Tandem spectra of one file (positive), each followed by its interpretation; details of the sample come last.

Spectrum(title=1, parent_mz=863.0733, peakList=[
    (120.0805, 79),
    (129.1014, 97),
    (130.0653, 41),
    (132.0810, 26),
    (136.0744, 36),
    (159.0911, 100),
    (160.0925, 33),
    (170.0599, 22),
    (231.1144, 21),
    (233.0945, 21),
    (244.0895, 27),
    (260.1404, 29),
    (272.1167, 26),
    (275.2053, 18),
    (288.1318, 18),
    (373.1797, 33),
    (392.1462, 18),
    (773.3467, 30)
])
Small ions: 132.0810 C9H10N+, 130.0653 C9H8N+, 120.0805 C8H10N+. No confident formula. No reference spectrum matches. Elutes at 6.0 min.

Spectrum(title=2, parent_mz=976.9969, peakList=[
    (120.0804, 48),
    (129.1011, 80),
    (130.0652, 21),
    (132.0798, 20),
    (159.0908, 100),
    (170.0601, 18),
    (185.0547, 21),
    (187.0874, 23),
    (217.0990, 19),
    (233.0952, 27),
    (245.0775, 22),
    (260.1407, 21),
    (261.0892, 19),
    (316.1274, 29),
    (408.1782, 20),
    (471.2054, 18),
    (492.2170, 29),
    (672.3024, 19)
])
Small ions: 130.0652 C9H8N+, 120.0804 C8H10N+. No confident formula. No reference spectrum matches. Elutes at 6.1 min.

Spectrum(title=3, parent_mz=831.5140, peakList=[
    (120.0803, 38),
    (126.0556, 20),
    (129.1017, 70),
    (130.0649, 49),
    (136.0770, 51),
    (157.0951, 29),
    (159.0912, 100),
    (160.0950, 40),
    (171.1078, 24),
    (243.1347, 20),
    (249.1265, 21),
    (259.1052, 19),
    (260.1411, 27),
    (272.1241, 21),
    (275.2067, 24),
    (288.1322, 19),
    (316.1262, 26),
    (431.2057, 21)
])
Small ions: 130.0649 C9H8N+, 126.0556 C6H8NO2+, 120.0803 C8H10N+. No confident formula. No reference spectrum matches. Elutes at 6.1 min.

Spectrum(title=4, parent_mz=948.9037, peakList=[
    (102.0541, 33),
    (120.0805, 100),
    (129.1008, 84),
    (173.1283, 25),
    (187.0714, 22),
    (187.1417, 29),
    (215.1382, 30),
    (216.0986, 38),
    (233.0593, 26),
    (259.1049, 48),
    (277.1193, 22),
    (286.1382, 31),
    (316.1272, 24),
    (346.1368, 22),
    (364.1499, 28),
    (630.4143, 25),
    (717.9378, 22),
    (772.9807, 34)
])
Small ions: 120.0805 C8H10N+, 102.0541 C4H8NO2+. No confident formula. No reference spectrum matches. Elutes at 6.7 min.

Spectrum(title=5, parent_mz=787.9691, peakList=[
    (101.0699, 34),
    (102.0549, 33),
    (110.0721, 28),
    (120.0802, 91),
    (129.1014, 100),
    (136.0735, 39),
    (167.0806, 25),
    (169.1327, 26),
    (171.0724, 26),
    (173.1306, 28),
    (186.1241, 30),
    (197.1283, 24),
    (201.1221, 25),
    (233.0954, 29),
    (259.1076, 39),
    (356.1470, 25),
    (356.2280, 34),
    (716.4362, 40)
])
Small ions: 120.0802 C8H10N+, 102.0549 C4H8NO2+, 101.0699 C4H9N2O+. No confident formula. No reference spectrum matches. Elutes at 6.8 min.

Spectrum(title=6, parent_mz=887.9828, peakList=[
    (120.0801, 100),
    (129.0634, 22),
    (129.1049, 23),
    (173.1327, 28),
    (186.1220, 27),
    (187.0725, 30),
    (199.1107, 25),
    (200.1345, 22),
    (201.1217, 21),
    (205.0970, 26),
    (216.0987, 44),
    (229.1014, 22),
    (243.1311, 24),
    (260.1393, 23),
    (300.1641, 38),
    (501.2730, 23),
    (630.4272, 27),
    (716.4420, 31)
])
Small ions: 173.1327 C13H17+. No confident formula. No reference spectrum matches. Elutes at 6.8 min.

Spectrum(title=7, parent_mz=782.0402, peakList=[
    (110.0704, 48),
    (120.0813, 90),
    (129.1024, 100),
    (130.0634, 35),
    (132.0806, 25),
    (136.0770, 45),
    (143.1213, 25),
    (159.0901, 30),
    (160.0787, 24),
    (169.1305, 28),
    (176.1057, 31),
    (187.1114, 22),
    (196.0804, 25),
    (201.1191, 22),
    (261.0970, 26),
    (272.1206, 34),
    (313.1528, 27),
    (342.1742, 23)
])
Small ions: 132.0806 C9H10N+, 120.0813 C8H10N+. No confident formula. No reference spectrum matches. Elutes at 7.4 min.

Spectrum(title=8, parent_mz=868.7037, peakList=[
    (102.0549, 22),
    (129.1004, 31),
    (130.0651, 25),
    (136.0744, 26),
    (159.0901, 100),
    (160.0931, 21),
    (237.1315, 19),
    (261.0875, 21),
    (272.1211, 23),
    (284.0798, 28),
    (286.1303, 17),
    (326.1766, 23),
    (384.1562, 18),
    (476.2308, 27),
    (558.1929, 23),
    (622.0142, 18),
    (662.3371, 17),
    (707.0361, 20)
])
Small ions: 130.0651 C9H8N+, 102.0549 C4H8NO2+. No confident formula. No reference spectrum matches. Elutes at 8.7 min.

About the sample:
Instrument: maXis
Study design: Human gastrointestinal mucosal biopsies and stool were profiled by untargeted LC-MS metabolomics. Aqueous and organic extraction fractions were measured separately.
Method: aqueous extract, maXis
Run type: blank
Title: Human dataset
Tags: Human, Gastrointestinal tract
Repository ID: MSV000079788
